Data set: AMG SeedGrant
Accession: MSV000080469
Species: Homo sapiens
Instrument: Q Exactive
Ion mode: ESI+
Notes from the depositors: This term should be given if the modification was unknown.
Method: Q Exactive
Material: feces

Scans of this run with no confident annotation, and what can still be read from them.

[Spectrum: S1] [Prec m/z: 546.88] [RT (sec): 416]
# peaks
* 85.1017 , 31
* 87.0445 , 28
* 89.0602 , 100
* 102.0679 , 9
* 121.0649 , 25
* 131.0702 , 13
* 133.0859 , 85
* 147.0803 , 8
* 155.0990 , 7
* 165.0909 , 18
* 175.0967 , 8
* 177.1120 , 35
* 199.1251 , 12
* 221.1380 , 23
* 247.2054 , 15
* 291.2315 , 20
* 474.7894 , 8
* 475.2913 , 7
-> Small ions: 121.0649 C8H9O+, 89.0602 C4H9O2+, 87.0445 C4H7O2+, 85.1017 C6H13+. Often a marker: 89.0602 (polyethylene glycol unit); isomers are possible.

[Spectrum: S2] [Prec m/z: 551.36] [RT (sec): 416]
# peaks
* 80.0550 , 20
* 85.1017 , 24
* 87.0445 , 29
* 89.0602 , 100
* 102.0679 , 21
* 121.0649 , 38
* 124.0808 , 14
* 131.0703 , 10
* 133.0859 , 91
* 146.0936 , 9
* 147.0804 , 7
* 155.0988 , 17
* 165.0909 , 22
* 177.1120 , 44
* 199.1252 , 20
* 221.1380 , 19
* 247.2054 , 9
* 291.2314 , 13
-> Small ions: 131.0703 C6H11O3+, 121.0649 C8H9O+, 89.0602 C4H9O2+, 87.0445 C4H7O2+, 85.1017 C6H13+. Often a marker: 89.0602 (polyethylene glycol unit); isomers are possible.

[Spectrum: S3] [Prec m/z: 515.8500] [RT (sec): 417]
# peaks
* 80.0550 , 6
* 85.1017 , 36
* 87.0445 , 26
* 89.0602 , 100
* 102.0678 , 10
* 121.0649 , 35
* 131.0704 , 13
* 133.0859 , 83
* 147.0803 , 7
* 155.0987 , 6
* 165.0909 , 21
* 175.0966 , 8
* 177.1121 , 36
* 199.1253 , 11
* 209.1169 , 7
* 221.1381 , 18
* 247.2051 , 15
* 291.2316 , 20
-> Small ions: 131.0704 C6H11O3+, 121.0649 C8H9O+, 89.0602 C4H9O2+, 87.0445 C4H7O2+, 85.1017 C6H13+. Often a marker: 89.0602 (polyethylene glycol unit); isomers are possible.

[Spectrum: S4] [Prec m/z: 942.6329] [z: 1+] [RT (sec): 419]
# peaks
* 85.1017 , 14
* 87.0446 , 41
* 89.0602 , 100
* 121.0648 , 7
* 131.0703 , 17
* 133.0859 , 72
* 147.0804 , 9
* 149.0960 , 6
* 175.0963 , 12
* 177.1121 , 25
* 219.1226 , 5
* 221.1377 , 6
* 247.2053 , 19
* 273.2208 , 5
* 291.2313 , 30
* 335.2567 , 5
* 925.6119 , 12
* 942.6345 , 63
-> Small ions: 121.0648 C8H9O+, 89.0602 C4H9O2+, 87.0446 C4H7O2+, 85.1017 C6H13+. Often a marker: 89.0602 (polyethylene glycol unit); isomers are possible.

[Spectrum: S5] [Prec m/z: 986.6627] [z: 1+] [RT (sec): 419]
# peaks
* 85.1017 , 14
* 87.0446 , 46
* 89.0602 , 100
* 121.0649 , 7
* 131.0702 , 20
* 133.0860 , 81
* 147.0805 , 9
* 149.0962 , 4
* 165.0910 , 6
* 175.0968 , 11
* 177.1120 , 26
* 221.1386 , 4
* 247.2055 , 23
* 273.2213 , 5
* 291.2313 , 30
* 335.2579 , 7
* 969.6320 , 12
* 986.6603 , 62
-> Small ions: 121.0649 C8H9O+, 89.0602 C4H9O2+, 87.0446 C4H7O2+, 85.1017 C6H13+. Often a marker: 89.0602 (polyethylene glycol unit); isomers are possible.

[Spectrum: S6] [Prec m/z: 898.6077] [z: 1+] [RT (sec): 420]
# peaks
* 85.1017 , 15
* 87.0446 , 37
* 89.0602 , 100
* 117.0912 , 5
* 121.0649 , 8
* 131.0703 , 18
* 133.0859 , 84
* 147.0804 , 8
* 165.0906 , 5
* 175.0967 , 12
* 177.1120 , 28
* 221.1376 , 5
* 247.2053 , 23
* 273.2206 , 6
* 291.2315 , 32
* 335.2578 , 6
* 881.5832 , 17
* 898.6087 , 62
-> Small ions: 131.0703 C6H11O3+, 121.0649 C8H9O+, 89.0602 C4H9O2+, 87.0446 C4H7O2+, 85.1017 C6H13+. Often a marker: 89.0602 (polyethylene glycol unit); isomers are possible.

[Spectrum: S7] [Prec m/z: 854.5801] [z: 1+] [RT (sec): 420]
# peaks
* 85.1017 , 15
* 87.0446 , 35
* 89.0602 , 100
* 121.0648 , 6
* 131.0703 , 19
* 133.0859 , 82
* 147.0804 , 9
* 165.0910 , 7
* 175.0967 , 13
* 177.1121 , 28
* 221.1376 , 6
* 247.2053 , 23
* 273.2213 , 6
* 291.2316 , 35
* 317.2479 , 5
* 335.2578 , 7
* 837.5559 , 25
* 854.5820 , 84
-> Small ions: 131.0703 C6H11O3+, 121.0648 C8H9O+, 89.0602 C4H9O2+, 87.0446 C4H7O2+, 85.1017 C6H13+. Often a marker: 89.0602 (polyethylene glycol unit); isomers are possible.

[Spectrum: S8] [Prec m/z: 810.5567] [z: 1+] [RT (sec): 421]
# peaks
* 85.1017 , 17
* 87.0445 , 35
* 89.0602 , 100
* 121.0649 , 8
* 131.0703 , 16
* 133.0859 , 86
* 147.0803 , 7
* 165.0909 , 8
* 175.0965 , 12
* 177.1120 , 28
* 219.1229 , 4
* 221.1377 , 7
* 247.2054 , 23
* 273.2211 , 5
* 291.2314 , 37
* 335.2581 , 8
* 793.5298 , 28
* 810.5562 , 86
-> Small ions: 131.0703 C6H11O3+, 121.0649 C8H9O+, 89.0602 C4H9O2+, 87.0445 C4H7O2+, 85.1017 C6H13+. Often a marker: 89.0602 (polyethylene glycol unit); isomers are possible.

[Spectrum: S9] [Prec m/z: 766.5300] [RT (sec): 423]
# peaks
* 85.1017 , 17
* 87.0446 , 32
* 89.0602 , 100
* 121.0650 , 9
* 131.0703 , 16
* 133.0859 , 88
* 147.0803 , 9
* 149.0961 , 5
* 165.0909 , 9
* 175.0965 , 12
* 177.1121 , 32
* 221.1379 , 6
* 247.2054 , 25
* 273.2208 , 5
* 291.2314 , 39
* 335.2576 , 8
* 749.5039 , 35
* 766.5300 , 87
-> Small ions: 131.0703 C6H11O3+, 121.0650 C8H9O+, 89.0602 C4H9O2+, 87.0446 C4H7O2+, 85.1017 C6H13+. Often a marker: 89.0602 (polyethylene glycol unit); isomers are possible.

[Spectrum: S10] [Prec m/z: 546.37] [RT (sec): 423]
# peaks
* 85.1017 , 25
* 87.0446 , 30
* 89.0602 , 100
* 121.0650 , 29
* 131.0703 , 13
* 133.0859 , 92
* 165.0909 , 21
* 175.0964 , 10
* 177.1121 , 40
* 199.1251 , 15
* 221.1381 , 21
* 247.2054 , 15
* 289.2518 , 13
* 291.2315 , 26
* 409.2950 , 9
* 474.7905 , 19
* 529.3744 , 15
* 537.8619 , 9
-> Small ions: 131.0703 C6H11O3+, 121.0650 C8H9O+, 89.0602 C4H9O2+, 87.0446 C4H7O2+, 85.1017 C6H13+. Often a marker: 89.0602 (polyethylene glycol unit); isomers are possible.

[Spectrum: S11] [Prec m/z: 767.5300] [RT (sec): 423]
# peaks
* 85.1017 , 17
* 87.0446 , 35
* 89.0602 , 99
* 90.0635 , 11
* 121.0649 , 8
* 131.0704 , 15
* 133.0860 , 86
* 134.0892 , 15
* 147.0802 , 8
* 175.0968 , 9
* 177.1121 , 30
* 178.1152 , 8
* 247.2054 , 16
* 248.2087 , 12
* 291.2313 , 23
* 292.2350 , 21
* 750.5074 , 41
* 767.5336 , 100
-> Tentatively CCCCCCCCCc1ccc(OCCOCCOCCOCCOCCOCCOCCOCCOCCOCCOCCOCCO)cc1 or a related isomer (C39H72O13, [M+NH4]+). The selected precursor is its M+1 isotope peak. Confidence 0.51.

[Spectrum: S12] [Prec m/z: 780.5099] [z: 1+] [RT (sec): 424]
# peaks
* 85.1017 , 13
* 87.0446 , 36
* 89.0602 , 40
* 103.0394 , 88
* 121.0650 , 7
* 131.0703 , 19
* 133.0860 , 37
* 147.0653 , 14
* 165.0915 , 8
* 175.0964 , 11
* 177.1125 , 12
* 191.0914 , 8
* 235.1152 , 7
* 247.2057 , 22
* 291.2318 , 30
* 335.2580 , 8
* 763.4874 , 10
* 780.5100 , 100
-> Small ions: 121.0650 C8H9O+, 103.0394 C4H7O3+, 89.0602 C4H9O2+, 87.0446 C4H7O2+, 85.1017 C6H13+. Often a marker: 89.0602 (polyethylene glycol unit); isomers are possible.

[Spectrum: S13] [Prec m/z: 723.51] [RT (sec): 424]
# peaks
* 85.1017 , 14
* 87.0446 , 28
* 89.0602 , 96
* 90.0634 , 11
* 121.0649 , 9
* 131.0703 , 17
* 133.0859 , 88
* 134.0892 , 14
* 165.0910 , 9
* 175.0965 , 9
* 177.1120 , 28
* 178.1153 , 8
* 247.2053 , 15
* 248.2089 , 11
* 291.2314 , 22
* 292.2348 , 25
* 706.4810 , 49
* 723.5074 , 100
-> Ion C37H72NO12+, likely [M+NH4]+ of C37H68O12; structure open. The selected precursor is its M+1 isotope peak. Confidence 0.76.

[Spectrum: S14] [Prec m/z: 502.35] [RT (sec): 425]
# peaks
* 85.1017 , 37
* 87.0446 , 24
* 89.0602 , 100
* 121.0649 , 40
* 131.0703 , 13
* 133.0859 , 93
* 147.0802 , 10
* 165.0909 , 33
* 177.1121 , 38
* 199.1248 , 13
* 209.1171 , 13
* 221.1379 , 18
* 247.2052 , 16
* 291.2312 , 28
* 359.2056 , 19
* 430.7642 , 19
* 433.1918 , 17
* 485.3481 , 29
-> Small ions: 131.0703 C6H11O3+, 121.0649 C8H9O+, 89.0602 C4H9O2+, 87.0446 C4H7O2+, 85.1017 C6H13+. Often a marker: 89.0602 (polyethylene glycol unit); isomers are possible.

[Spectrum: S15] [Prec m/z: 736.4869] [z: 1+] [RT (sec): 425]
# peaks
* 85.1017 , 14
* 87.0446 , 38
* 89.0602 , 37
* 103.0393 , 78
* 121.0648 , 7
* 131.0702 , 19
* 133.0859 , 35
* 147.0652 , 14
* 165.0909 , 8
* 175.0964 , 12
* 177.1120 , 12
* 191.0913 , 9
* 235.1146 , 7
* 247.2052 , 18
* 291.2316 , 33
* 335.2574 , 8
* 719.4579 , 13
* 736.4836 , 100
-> Small ions: 121.0648 C8H9O+, 103.0393 C4H7O3+, 89.0602 C4H9O2+, 87.0446 C4H7O2+, 85.1017 C6H13+. Often a marker: 89.0602 (polyethylene glycol unit); isomers are possible.

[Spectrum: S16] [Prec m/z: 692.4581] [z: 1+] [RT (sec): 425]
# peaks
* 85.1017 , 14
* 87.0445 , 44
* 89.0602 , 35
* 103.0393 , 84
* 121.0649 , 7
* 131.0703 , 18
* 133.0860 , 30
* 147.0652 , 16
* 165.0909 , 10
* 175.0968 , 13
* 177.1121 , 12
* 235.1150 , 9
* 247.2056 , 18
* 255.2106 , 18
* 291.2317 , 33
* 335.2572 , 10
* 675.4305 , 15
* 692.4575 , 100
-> Small ions: 131.0703 C6H11O3+, 121.0649 C8H9O+, 103.0393 C4H7O3+, 89.0602 C4H9O2+, 87.0445 C4H7O2+, 85.1017 C6H13+. Often a marker: 89.0602 (polyethylene glycol unit); isomers are possible.

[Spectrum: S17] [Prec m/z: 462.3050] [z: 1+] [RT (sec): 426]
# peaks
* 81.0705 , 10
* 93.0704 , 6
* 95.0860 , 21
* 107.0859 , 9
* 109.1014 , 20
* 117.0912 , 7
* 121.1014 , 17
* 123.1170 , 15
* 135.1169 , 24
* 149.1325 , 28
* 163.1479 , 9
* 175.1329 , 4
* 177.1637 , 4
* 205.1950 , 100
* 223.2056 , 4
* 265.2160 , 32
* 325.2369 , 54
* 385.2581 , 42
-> Small ions: 163.1479 C12H19+, 149.1325 C11H17+, 135.1169 C10H15+, 123.1170 C9H15+, 121.1014 C9H13+, 109.1014 C8H13+, 95.0860 C7H11+, 81.0705 C6H9+.

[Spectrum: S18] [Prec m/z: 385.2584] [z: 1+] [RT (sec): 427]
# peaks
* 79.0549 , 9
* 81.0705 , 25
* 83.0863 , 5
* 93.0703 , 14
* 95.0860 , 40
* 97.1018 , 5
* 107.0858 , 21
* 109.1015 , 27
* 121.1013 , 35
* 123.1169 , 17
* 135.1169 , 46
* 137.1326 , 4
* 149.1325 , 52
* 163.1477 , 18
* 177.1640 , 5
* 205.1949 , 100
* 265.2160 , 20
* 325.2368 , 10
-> Small ions: 163.1477 C12H19+, 149.1325 C11H17+, 135.1169 C10H15+, 121.1013 C9H13+, 109.1015 C8H13+, 107.0858 C8H11+, 95.0860 C7H11+, 81.0705 C6H9+.

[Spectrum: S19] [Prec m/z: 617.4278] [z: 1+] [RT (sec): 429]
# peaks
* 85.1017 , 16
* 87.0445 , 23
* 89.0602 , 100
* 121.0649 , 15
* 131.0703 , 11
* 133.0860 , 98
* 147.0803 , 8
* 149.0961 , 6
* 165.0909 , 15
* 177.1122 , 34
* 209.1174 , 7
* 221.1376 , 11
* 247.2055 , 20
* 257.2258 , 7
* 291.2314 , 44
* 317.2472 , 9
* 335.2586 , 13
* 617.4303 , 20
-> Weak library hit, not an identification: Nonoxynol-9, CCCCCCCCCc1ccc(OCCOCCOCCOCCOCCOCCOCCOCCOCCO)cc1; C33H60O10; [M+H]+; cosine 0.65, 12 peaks. Small ions: 149.0961 C10H13O+, 131.0703 C6H11O3+, 121.0649 C8H9O+, 89.0602 C4H9O2+, 87.0445 C4H7O2+, 85.1017 C6H13+. Often a marker: 89.0602 (polyethylene glycol unit); isomers are possible.

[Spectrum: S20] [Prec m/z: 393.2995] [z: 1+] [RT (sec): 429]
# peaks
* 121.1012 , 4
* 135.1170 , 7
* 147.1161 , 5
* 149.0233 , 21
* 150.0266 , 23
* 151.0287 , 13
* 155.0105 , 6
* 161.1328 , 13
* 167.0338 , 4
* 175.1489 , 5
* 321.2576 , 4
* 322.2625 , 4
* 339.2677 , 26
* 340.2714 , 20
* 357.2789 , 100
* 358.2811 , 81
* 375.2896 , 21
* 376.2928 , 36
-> Small ions: 161.1328 C12H17+, 135.1170 C10H15+.

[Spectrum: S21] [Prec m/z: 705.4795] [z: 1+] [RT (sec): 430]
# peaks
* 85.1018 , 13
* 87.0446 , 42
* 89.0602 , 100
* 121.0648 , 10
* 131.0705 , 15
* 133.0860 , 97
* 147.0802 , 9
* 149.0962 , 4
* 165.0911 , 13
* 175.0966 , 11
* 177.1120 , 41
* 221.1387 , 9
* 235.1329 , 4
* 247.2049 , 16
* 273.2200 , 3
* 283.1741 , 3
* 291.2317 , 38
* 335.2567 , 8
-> Small ions: 131.0705 C6H11O3+, 121.0648 C8H9O+, 89.0602 C4H9O2+, 87.0446 C4H7O2+, 85.1018 C6H13+. Often a marker: 89.0602 (polyethylene glycol unit); isomers are possible.

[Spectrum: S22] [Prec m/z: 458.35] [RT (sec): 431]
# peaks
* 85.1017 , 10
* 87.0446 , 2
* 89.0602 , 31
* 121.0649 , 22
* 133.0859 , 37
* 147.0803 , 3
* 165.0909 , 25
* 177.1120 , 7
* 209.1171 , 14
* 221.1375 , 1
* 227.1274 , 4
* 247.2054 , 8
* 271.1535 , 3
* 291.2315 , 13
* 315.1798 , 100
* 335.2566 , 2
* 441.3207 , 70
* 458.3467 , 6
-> Small ions: 121.0649 C8H9O+, 89.0602 C4H9O2+, 85.1017 C6H13+. Often a marker: 89.0602 (polyethylene glycol unit); isomers are possible.

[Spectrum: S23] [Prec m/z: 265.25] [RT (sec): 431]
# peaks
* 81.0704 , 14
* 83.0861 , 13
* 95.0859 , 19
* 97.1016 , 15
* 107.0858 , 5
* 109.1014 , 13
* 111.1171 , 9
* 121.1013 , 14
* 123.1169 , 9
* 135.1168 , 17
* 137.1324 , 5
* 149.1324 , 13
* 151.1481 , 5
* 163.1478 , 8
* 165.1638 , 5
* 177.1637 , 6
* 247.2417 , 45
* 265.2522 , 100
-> Unknown.

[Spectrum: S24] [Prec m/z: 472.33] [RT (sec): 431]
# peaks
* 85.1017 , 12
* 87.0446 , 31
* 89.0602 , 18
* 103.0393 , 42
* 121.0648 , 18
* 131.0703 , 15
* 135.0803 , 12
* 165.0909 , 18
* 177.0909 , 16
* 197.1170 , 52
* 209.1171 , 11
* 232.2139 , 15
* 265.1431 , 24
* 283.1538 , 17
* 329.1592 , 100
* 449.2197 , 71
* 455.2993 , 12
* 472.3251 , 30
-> Small ions: 131.0703 C6H11O3+, 121.0648 C8H9O+, 103.0393 C4H7O3+, 89.0602 C4H9O2+, 87.0446 C4H7O2+, 85.1017 C6H13+. Often a marker: 89.0602 (polyethylene glycol unit); isomers are possible.

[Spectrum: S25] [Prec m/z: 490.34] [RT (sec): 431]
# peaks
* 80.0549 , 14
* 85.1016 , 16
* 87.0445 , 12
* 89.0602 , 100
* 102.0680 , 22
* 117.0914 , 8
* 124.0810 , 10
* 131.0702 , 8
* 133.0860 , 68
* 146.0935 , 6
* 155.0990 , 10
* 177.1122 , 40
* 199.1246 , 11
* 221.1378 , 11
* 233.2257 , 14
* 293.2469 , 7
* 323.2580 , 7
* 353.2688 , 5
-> Small ions: 117.0914 C6H13O2+, 89.0602 C4H9O2+, 87.0445 C4H7O2+, 85.1016 C6H13+. Often a marker: 89.0602 (polyethylene glycol unit); isomers are possible.
